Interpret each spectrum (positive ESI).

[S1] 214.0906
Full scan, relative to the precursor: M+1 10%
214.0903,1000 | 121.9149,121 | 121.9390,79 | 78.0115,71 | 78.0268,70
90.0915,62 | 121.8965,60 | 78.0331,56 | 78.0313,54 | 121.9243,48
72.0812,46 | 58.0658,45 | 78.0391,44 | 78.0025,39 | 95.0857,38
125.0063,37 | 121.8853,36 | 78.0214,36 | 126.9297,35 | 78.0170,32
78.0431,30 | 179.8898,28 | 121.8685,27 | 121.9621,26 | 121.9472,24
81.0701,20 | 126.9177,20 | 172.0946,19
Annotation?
No formula scored well. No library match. Retention time: 3.2 min.

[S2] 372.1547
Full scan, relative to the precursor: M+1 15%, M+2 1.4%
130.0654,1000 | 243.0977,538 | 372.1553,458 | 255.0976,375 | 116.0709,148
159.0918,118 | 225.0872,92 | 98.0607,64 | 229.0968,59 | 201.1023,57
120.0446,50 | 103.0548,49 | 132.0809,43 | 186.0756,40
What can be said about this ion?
No formula scored well. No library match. Retention time: 3.2 min.

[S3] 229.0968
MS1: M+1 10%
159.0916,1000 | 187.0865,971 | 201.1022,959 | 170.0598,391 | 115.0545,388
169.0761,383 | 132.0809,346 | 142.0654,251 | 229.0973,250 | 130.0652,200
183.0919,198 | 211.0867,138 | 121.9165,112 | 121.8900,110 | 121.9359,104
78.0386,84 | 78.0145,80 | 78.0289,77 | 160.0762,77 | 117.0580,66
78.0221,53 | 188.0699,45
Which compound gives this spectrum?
Tentative composition C13H13N2O2+. This spectrum alone may not be enough to confirm it. Estimated probability 0.83. Retention time: 3.3 min.
Fragment ions: 115.0545 C9H7+; 130.0652 C9H8N+ (C4H5NO2 lost); 132.0809 C9H10N+ (C4H3NO2 lost); 142.0654 C10H8N+ (C3H5NO2 lost); 159.0916 C10H11N2+ (C3H2O2 lost); 160.0762 C10H10NO+ (C3H3NO lost); 169.0761 C11H9N2+ (C2H4O2 lost); 183.0919 C12H11N2+ (CH2O2 lost); 211.0867 C13H11N2O+ (H2O lost); 229.0973 C13H13N2O2+ (precursor)
Candidates for C13H14N2O3 [M+H-H2O]+, with the chance of each: N-Acetyltryptophan, CC(=O)NC(Cc1c[nH]c2ccccc12)C(=O)O (0.50); other (0.50)

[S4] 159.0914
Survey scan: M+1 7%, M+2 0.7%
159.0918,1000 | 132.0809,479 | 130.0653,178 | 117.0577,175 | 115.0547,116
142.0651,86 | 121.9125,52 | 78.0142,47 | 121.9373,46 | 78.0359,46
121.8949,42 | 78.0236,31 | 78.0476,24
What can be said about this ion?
C10H11N2+; most likely C10H10N2 as [M+H]+. No structure assigned. Class: Indoles and derivatives. Estimated probability 0.90. Retention time: 3.3 min.
Fragment ions: 115.0547 C9H7+ (CH4N2 lost); 117.0577 C8H7N+•; 130.0653 C9H8N+ (CH3N lost); 132.0809 C9H10N+ (HCN lost); 142.0651 C10H8N+ (NH3 lost); 159.0918 C10H11N2+ (precursor)
Candidates for C10H10N2 [M+H]+, with the chance of each: 1,2,3,4-tetrahydropyrrolo[2,3-b]indole, c1ccc2c3c([nH]c2c1)NCC3 (0.21); 3-(aziridin-2-yl)-1H-indole, c1ccc2c(C3CN3)c[nH]c2c1 (0.10); 2-(1H-indol-3-yl)ethanimine, N=CCc1c[nH]c2ccccc12 (0.06); other (0.63)

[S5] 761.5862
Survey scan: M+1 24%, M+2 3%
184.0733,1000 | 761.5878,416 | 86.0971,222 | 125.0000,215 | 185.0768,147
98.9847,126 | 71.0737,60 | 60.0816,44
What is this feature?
Ion formula C42H83NO8P+; adduct and structure open. Class: Glycerophospholipids. The selected precursor is its M+1 isotope peak. Estimated probability 0.97. Retention time: 3.3 min.

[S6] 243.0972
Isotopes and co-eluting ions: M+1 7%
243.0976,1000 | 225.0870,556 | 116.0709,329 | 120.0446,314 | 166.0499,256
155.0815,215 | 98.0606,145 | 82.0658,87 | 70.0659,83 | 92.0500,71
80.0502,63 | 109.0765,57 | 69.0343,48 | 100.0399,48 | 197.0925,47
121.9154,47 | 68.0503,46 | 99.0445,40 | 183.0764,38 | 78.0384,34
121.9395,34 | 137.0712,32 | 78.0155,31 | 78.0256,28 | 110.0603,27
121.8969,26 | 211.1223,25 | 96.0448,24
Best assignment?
Ion formula C10H15N2O5+; adduct and structure open. Estimated probability 0.99. Retention time: 3.3 min.
Fragment ions: 68.0503 C4H6N+; 69.0343 C4H5O+; 70.0659 C4H8N+; 80.0502 C5H6N+; 82.0658 C5H8N+; 92.0500 C6H6N+; 96.0448 C5H6NO+; 98.0606 C5H8NO+; 99.0445 C5H7O2+; 100.0399 C4H6NO2+; 109.0765 C6H9N2+; 110.0603 C6H8NO+; 116.0709 C5H10NO2+; 120.0446 C7H6NO+; 137.0712 C7H9N2O+; 155.0815 C7H11N2O2+ (C3H4O3 lost); 166.0499 C8H8NO3+ (C2H7NO2 lost); 183.0764 C8H11N2O3+ (C2H4O2 lost); 197.0925 C9H13N2O3+ (CH2O2 lost); 243.0976 C10H15N2O5+ (precursor)
Candidates for C10H14N2O5 [M+H]+, with the chance of each: CC(=O)NC1CN(C(C(=O)O)=C(C)CO)C1=O (0.16); CC(=O)NC1C(=O)N2C1CCC(O)C2C(=O)O (in silico) (0.03); other (0.81)

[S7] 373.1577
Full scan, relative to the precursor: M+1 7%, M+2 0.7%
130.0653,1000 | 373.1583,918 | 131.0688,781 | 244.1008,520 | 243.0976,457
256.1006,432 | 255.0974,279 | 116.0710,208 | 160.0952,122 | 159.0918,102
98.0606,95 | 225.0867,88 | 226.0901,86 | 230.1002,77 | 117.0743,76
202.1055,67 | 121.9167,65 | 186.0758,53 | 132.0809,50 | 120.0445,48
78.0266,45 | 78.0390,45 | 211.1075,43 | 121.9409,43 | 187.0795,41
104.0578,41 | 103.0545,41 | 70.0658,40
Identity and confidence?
No formula scored well. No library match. Retention time: 3.3 min.

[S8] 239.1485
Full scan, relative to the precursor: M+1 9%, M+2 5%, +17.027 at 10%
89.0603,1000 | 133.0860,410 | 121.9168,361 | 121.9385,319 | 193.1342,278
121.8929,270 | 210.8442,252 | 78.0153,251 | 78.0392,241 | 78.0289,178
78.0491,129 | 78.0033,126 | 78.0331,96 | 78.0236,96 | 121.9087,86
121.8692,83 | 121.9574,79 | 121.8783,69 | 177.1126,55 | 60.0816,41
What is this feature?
[M+H]+ of C10H22O6; probably pentaethylene glycol, OCCOCCOCCOCCOCCO or a near isomer. Some main peaks are unassigned, so the spectrum may be mixed. Retention time: 3.3 min.

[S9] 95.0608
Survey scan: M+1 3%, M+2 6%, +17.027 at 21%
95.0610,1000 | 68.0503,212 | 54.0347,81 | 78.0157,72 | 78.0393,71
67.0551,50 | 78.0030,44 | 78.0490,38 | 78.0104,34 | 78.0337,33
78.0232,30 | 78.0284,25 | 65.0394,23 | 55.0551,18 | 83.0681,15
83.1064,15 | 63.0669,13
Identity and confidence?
Ion formula C5H7N2+; adduct and structure open. Retention time: 3.4 min.

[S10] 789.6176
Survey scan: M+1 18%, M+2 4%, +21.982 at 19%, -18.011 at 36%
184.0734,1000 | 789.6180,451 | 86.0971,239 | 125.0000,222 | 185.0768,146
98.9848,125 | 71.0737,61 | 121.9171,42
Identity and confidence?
[M+H]+ of PC 36:1, C44H86NO8P. The selected precursor is its M+1 isotope peak. Estimated probability 0.90. Retention time: 3.6 min.

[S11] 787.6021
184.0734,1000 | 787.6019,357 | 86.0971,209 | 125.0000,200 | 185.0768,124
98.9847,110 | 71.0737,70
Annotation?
Tentative composition C44H85NO8P+. Class: Glycerophospholipids. The selected precursor is its M+1 isotope peak. Estimated probability 0.89. Retention time: 3.7 min.

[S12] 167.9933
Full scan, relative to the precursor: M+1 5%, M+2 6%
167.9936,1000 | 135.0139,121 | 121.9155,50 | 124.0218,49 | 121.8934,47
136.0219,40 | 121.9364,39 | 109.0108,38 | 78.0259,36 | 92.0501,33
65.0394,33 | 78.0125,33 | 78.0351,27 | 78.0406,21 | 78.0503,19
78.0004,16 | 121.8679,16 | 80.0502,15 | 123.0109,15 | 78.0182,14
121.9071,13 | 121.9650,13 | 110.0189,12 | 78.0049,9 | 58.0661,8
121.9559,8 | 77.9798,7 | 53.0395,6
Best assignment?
Tentatively 2-Mercaptobenzothiazole, Sc1nc2ccccc2s1 (C7H5NS2, [M+H]+). Class: Benzothiazoles. Estimated probability 0.58. Retention time: 3.7 min.
Fragment ions: 65.0394 C5H5+; 78.0351 C5H4N+ (C2H2S2 lost); 92.0501 C6H6N+ (CS2 lost); 109.0108 C6H5S+ (CHNS lost); 110.0189 C6H6S+•; 124.0218 C6H6NS+ (CS lost); 135.0139 C7H5NS+•; 136.0219 C7H6NS+ (S lost); 167.9936 C7H6NS2+ (precursor)
Candidates for C7H5NS2 [M+H]+, with the chance of each: 2-Mercaptobenzothiazole, Sc1nc2ccccc2s1 (0.58); other (0.42)

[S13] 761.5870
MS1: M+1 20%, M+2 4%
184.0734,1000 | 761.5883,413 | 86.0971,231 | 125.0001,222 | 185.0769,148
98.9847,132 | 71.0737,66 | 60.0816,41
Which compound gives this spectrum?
Ion formula C42H83NO8P+; adduct and structure open. Class: Glycerophospholipids. The selected precursor is its M+1 isotope peak. Estimated probability 0.97. Retention time: 3.8 min.

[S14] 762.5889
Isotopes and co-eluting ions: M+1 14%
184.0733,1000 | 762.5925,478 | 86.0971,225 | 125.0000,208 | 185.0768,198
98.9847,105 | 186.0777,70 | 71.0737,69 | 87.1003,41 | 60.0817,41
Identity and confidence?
Tentative composition C42H83NO8P+. The selected precursor is its M+2 isotope peak. Estimated probability 0.60. Retention time: 3.9 min.

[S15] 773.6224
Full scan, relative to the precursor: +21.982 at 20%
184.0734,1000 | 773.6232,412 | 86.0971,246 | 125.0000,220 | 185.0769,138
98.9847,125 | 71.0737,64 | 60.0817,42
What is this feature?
Likely the lipid PC O-36:2 (C44H86NO7P, [M+H]+). The selected precursor is its M+1 isotope peak. Estimated probability 0.85. Retention time: 4.0 min.

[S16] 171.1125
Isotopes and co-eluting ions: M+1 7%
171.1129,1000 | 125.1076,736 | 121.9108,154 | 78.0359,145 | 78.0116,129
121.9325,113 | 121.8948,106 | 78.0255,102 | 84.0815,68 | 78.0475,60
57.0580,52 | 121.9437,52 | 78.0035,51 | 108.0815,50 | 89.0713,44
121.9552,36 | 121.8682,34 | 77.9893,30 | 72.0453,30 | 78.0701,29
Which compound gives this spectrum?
C8H15N2O2+; most likely C8H14N2O2 as [M+H]+. No structure assigned. Retention time: 4.1 min.

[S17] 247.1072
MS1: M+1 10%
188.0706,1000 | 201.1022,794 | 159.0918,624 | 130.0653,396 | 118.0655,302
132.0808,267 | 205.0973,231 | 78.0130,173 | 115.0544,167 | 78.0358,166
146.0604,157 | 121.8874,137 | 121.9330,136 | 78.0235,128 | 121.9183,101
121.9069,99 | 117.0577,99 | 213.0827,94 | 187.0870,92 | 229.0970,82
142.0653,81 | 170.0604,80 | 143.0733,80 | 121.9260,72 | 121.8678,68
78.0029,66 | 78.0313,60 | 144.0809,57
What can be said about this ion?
Tentatively N-Acetyltryptophan, CC(=O)NC(Cc1c[nH]c2ccccc12)C(=O)O (C13H14N2O3, [M+H]+). This scan alone may not settle the call. Estimated probability 0.54. Retention time: 4.2 min.
Fragment ions: 115.0544 C9H7+; 118.0655 C8H8N+; 130.0653 C9H8N+; 132.0808 C9H10N+; 142.0653 C10H8N+; 144.0809 C10H10N+; 146.0604 C9H8NO+; 159.0918 C10H11N2+ (C3H4O3 lost); 170.0604 C11H8NO+ (C2H7NO2 lost); 187.0870 C11H11N2O+ (C2H4O2 lost); 188.0706 C11H10NO2+ (C2H5NO lost); 205.0973 C11H13N2O2+ (C2H2O lost)
Candidates for C13H14N2O3 [M+H]+, with the chance of each: N-Acetyltryptophan, CC(=O)NC(Cc1c[nH]c2ccccc12)C(=O)O (0.54); 2-acetamido-3-(1H-indol-4-yl)propanoic acid, CC(=O)NC(Cc1cccc2[nH]ccc12)C(=O)O (0.04); other (0.42)

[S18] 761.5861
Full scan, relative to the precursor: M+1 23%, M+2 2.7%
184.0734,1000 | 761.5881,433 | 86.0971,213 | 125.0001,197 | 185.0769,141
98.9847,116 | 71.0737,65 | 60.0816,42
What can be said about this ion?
Ion formula C42H83NO8P+; adduct and structure open. Class: Glycerophospholipids. The selected precursor is its M+1 isotope peak. Estimated probability 0.95. Retention time: 4.2 min.

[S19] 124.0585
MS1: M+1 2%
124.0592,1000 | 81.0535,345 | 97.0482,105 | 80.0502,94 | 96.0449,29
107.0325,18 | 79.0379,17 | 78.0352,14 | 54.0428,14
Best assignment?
Ion formula C6H7N2O+; adduct and structure open. The selected precursor is its M+1 isotope peak. Retention time: 4.3 min.

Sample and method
Organism: Mus musculus
MS platform: Thermo Q Exactive HF hybrid Orbitrap
Material: cultured cells
Treatment: DRP-104 (sirpiglenastat, DON pro-drug)
This injection: chromatography: HILIC; SeQuant ZIC- pHILIC (150 x 2.1mm, 5um)
Project: Targeting Pancreatic Cancer Metabolic Dependencies through Glutamine Antagonism.
Accession: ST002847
